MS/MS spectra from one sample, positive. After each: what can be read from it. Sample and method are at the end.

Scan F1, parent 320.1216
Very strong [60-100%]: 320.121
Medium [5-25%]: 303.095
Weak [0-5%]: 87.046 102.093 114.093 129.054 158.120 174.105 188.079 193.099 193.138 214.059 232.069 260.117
C13H19N3NaO5+; most likely C13H19N3O5 as [M+Na]+. No structure assigned. Confidence 0.78. RT = 128 s.
Assigned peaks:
  102.093 C5H12NO+
  114.093 C6H12NO+
  129.054 C6H9O3+
  174.105 C12H14O+•
  188.079 C8H11N3NaO+
  214.059 C9H9N3NaO2+
  232.069 C9H11N3NaO3+ (loss of C4H8O2)
  303.095 C13H16N2NaO5+ (loss of NH3)
  320.121 C13H19N3NaO5+ (precursor)

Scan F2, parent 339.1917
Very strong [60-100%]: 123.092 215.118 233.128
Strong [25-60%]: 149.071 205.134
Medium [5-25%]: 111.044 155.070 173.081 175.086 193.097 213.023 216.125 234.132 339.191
C17H27N2O5+; most likely C17H26N2O5 as [M+H]+. No structure assigned. Confidence 0.79. RT = 129 s.
Assigned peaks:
  111.044 C6H7O2+
  123.092 C7H11N2+
  149.071 C8H9N2O+
  173.081 C8H13O4+
  175.086 C10H11N2O+
  193.097 C10H13N2O2+
  205.134 C12H17N2O+
  216.125 C10H18NO4+
  233.128 C13H17N2O2+
  339.191 C17H27N2O5+ (precursor)

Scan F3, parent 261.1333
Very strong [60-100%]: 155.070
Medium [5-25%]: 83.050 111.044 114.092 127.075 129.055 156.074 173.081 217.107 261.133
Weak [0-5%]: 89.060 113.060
Probably not a sample metabolite as such: magnesium adduct ion, MgC12H19N3O2+. Confidence 0.65. RT = 129 s

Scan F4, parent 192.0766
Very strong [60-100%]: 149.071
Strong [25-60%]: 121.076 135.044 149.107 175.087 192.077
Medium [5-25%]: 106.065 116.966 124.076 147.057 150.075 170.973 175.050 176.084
C9H10N3O2+; most likely C9H9N3O2 as [M+H]+. No structure assigned. Confidence 0.88. RT = 129 s.
Assigned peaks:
  106.065 C7H8N+ (loss of C2H2N2O2)
  121.076 C7H9N2+ (loss of C2HNO2)
  124.076 C7H10NO+ (loss of C2N2O)
  135.044 C8H7O2+ (loss of CH3N3)
  149.071 C8H9N2O+ (loss of HNCO)
  175.050 C9H7N2O2+ (loss of NH3)
  192.077 C9H10N3O2+ (precursor)

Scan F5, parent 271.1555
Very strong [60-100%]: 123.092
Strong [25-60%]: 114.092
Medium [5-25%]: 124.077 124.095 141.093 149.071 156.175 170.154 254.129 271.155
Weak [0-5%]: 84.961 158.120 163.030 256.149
C15H19N4O+; most likely C15H18N4O as [M+H]+. No structure assigned. Confidence 0.79. RT = 131 s.
Structure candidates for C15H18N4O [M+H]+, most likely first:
  1,3-bis(3-amino-4-methylphenyl)urea, Cc1ccc(NC(=O)Nc2ccc(C)c(N)c2)cc1N (0.16)
  1,3-bis(5-amino-2-methylphenyl)urea, Cc1ccc(N)cc1NC(=O)Nc1cc(N)ccc1C (0.14)
  not listed (0.70)
Assigned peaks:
  114.092 C6H12NO+
  123.092 C7H11N2+
  149.071 C8H9N2O+
  254.129 C15H16N3O+ (loss of NH3)
  271.155 C15H19N4O+ (precursor)

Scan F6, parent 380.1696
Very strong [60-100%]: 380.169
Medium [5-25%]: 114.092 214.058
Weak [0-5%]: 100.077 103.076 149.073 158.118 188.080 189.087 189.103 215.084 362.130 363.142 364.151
Best ion formula, uncertain: C18H23N5NaO3+. Confidence 0.67. RT = 132 s.
Assigned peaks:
  100.077 C5H10NO+
  103.076 C5H11O2+
  114.092 C6H12NO+
  158.118 C8H16NO2+
  188.080 C8H11N3NaO+
  189.103 C11H13N2O+
  214.058 C9H9N3NaO2+
  363.142 C18H20N4NaO3+ (loss of NH3)
  364.151 C18H21N4NaO3+•
  380.169 C18H23N5NaO3+ (precursor)

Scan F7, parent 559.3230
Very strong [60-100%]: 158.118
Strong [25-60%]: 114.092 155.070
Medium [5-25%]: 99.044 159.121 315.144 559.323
Tentative formulas, best first: C27H47N2O10+, score 0.12. RT = 132 s

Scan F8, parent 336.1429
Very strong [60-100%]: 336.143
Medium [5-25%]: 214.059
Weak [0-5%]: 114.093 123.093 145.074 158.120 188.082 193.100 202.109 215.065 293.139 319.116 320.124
C16H19N5NaO2+; most likely C16H19N5O2 as [M+Na]+. No structure assigned. Confidence 0.89. RT = 132 s.
Assigned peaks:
  114.093 C6H12NO+
  123.093 C7H11N2+
  145.074 C7H10N2Na+
  188.082 C10H10N3O+
  202.109 C10H12N5+
  214.059 C9H9N3NaO2+
  293.139 C15H18N4NaO+ (loss of HNCO)
  319.116 C16H16N4NaO2+ (loss of NH3)
  336.143 C16H19N5NaO2+ (precursor)

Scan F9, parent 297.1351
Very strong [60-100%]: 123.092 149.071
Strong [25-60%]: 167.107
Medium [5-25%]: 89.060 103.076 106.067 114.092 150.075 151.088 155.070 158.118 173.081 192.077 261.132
Best ion formula, uncertain: C16H17N4O2+. This ion alone may not settle the call. Confidence 0.69. RT = 133 s.
Assigned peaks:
  103.076 C5H11O2+
  106.067 C7H8N+
  114.092 C6H12NO+
  123.092 C7H11N2+
  149.071 C8H9N2O+
  192.077 C9H10N3O2+

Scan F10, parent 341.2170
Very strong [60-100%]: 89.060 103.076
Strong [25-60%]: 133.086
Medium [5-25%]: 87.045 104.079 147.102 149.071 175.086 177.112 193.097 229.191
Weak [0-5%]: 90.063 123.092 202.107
[M+H]+ of C15H32O8; a weak lead is COCCOCCOCCOCCOCCOCCOCCO or something close to it. Likely class: Organooxygen compounds. Confidence 0.52. RT = 134 s.
Structure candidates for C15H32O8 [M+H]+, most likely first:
  COCCOCCOCCOCCOCCOCCOCCO (0.39)
  not listed (0.61)
Assigned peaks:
  87.045 C4H7O2+
  89.060 C4H9O2+
  103.076 C5H11O2+
  133.086 C6H13O3+
  147.102 C7H15O3+
  177.112 C8H17O4+

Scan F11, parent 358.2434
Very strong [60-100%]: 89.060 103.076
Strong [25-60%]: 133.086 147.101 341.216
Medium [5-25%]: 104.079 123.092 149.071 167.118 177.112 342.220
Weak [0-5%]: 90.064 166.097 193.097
Likely COCCOCCOCCOCCOCCOCCOCCO (C15H32O8, [M+NH4]+). Likely class: Organooxygen compounds. Confidence 0.76. RT = 135 s.
Structure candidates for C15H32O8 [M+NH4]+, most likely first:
  COCCOCCOCCOCCOCCOCCOCCO (0.76)
  not listed (0.24)
Assigned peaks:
  89.060 C4H9O2+
  103.076 C5H11O2+ (*CCOCCOC)
  133.086 C6H13O3+
  147.101 C7H15O3+ (*CCOCCOCCOC)
  177.112 C8H17O4+
  341.216 C15H33O8+ (loss of NH3)

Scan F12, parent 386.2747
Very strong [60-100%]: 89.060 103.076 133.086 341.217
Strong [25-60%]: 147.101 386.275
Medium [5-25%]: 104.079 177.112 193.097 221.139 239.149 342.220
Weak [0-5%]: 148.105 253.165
Best ion formula, uncertain: C17H40NO8+. Confidence 0.59. RT = 135 s.
Assigned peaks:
  89.060 C4H9O2+
  103.076 C5H11O2+
  133.086 C6H13O3+
  147.101 C7H15O3+
  177.112 C8H17O4+
  239.149 C10H23O6+
  253.165 C11H25O6+
  341.217 C15H33O8+ (loss of C2H7N)
  386.275 C17H40NO8+ (precursor)

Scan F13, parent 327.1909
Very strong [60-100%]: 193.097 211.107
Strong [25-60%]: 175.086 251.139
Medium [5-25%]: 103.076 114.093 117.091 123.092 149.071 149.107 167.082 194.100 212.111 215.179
Tentative formulas, best first: C16H27N2O5+, score 0.39. By mass alone: 149.107 C9H13N2+, 123.092 C7H11N2+, 114.093 C6H12NO+. RT = 138 s

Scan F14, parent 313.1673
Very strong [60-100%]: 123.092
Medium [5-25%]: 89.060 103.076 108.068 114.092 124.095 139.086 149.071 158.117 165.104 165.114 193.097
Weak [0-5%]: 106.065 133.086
Tentative formulas, best first: C15H26N2O3P+, score 0.28. By mass alone: 123.092 C7H11N2+, 89.060 C4H9O2+. RT = 139 s

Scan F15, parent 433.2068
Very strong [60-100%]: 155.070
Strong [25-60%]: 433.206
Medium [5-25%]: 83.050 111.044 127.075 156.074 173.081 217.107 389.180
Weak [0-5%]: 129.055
Tentatively 1,4,7,14,17,20-hexaoxacyclohexacosane-8,13,21,26-tetrone, O=C1CCCCC(=O)OCCOCCOC(=O)CCCCC(=O)OCCOCCO1 (C20H32O10, [M+H]+). Likely class: Carboxylic acids and derivatives. Confidence 0.67. RT = 141 s.
Structure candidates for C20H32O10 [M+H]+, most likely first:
  1,4,7,14,17,20-hexaoxacyclohexacosane-8,13,21,26-tetrone, O=C1CCCCC(=O)OCCOCCOC(=O)CCCCC(=O)OCCOCCO1 (0.67)
  not listed (0.33)
Assigned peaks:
  83.050 C5H7O+
  111.044 C6H7O2+
  127.075 C7H11O2+
  129.055 C6H9O3+
  173.081 C8H13O4+
  217.107 C10H17O5+
  389.180 C18H29O9+ (loss of C2H4O)
  433.206 C20H33O10+ (precursor)

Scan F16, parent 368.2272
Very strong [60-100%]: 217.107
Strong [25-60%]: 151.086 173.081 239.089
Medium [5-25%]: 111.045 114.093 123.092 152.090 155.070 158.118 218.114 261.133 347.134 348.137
By mass alone: 123.092 C7H11N2+, 114.093 C6H12NO+. RT = 141 s

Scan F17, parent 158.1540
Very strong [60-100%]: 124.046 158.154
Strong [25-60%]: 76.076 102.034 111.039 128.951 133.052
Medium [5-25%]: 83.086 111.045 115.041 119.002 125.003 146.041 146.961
C9H20NO+; most likely C9H19NO as [M+H]+. No structure assigned. Some main peaks are unassigned, so the spectrum may be mixed. RT = 142 s

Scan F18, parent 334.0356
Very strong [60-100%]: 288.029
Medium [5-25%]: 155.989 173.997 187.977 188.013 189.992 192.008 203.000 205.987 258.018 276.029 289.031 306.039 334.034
Probably not a sample metabolite as such: iron adduct ion, FeC11H18O8+. Confidence 0.80. RT = 143 s

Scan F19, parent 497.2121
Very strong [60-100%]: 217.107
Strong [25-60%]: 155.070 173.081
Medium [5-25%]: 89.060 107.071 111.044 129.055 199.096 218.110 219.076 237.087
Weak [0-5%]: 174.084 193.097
Probably not a sample metabolite as such: magnesium adduct ion, MgC17H37N4O9S+. A better scan would help confirm this. Confidence 0.79. RT = 143 s

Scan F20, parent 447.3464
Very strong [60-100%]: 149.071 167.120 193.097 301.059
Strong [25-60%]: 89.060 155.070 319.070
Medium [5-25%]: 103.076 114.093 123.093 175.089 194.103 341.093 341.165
By mass alone: 114.093 C6H12NO+, 103.076 C5H11O2+, 89.060 C4H9O2+. RT = 144 s

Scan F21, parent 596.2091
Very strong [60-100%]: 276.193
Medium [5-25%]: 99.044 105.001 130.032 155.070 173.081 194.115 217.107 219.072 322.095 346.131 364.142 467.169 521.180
C23H38N3O13S+; most likely C23H37N3O13S as [M+H]+. No structure assigned. Likely class: Carboxylic acids and derivatives. Confidence 0.82. RT = 144 s.
Structure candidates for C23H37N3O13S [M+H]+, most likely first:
  NC(CCC(=O)NC(CSCCC(=O)OCCOCCOC(=O)CCCCC(=O)O)C(=O)NCC(=O)O)C(=O)O (in silico) (0.10)
  not listed (0.90)
Assigned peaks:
  99.044 C5H7O2+
  105.001 C3H5O2S+
  130.032 C5H8NOS+
  173.081 C8H13O4+
  194.115 C6H16N3O4+
  276.193 C12H26N3O4+
  467.169 C18H31N2O10S+
  521.180 C21H33N2O11S+ (loss of C2H5NO2)

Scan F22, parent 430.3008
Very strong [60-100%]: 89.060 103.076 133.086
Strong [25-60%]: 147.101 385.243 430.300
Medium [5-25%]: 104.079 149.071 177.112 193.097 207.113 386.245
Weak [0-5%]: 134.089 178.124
Mass differences fit C2H7N to 385.243. By mass alone: 89.060 C4H9O2+. RT = 145 s

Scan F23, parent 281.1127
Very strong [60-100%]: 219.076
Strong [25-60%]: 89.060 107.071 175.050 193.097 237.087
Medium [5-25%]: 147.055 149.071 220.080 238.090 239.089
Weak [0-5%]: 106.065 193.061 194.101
Tentative formulas, best first: C13H17N2O5+, score 0.40. By mass alone: 107.071 C4H11O3+, 89.060 C4H9O2+. RT = 146 s

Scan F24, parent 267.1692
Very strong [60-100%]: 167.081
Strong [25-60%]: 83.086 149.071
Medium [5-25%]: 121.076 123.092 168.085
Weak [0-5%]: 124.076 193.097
Best ion formula, uncertain: C14H23N2O3+. Confidence 0.86. RT = 146 s.
Assigned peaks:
  83.086 C6H11+
  121.076 C7H9N2+
  123.092 C7H11N2+
  149.071 C8H9N2O+
  167.081 C8H11N2O2+
  193.097 C10H13N2O2+ (loss of C4H10O)

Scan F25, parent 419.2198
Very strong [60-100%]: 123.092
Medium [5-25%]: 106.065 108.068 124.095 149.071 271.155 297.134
[M+H]+ of C23H26N6O2; a weak lead is Cc1ccc(NC(=O)NC(C)c2ccccn2)cc1NC(=O)NC(C)c1ccccn1 or something close to it. Likely class: Benzene and substituted derivatives. Confidence 0.51. RT = 147 s.
Assigned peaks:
  106.065 C7H8N+
  123.092 C7H11N2+
  149.071 C8H9N2O+
  271.155 C15H19N4O+
  297.134 C16H17N4O2+

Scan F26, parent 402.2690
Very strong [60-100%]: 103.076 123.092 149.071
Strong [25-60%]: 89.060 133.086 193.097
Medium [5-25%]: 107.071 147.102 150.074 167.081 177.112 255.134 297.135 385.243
C17H40NO9+; most likely C17H36O9 as [M+NH4]+. No structure assigned. Some main peaks are unassigned, so the spectrum may be mixed. RT = 149 s

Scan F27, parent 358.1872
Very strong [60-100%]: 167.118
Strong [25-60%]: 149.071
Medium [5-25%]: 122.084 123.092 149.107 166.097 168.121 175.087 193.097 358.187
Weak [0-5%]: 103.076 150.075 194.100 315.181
C18H24N5O3+; most likely C18H23N5O3 as [M+H]+. No structure assigned. Confidence 0.86. RT = 150 s.
Assigned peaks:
  103.076 C5H11O2+
  122.084 C7H10N2+•
  123.092 C7H11N2+
  149.071 C8H9N2O+
  149.107 C9H13N2+
  166.097 C8H12N3O+
  167.118 C9H15N2O+
  175.087 C10H11N2O+
  193.097 C10H13N2O2+
  315.181 C17H23N4O2+ (loss of HNCO)
  358.187 C18H24N5O3+ (precursor)

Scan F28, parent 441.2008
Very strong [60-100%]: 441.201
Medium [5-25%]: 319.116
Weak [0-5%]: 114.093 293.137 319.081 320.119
[M+Na]+ of C23H26N6O2; a weak lead is Cc1ccc(NC(=O)NC(C)c2ccccn2)cc1NC(=O)NC(C)c1ccccn1 or something close to it. This ion alone may not settle the call. Confidence 0.50. RT = 151 s.
Assigned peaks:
  114.093 C6H12NO+
  293.137 C15H18N4NaO+
  319.116 C16H16N4NaO2+
  441.201 C23H26N6NaO2+ (precursor)

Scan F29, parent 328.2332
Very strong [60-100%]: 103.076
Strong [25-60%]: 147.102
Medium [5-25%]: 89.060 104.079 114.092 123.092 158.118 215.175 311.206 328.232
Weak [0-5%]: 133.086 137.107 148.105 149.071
Tentatively COCCOCCOCCOCCOCCOCCOC (C14H30O7, [M+NH4]+). Confidence 0.57. RT = 151 s.
Structure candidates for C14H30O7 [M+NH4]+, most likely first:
  COCCOCCOCCOCCOCCOCCOC (0.57)
  not listed (0.43)
Assigned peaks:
  89.060 C4H9O2+
  103.076 C5H11O2+
  133.086 C6H13O3+
  147.102 C7H15O3+
  158.118 C8H16NO2+
  311.206 C14H31O7+ (loss of NH3)
  328.232 C14H34NO7+ (precursor)

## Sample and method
Source: Homo sapiens
Mass spectrometer: Q Exactive
Preparation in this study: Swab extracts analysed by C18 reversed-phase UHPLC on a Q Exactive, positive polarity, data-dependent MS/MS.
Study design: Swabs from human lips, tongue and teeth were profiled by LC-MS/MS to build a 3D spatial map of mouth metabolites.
Material: mouth swab
Method: C18 RP-UHPLC, Q Exactive, positive mode
Data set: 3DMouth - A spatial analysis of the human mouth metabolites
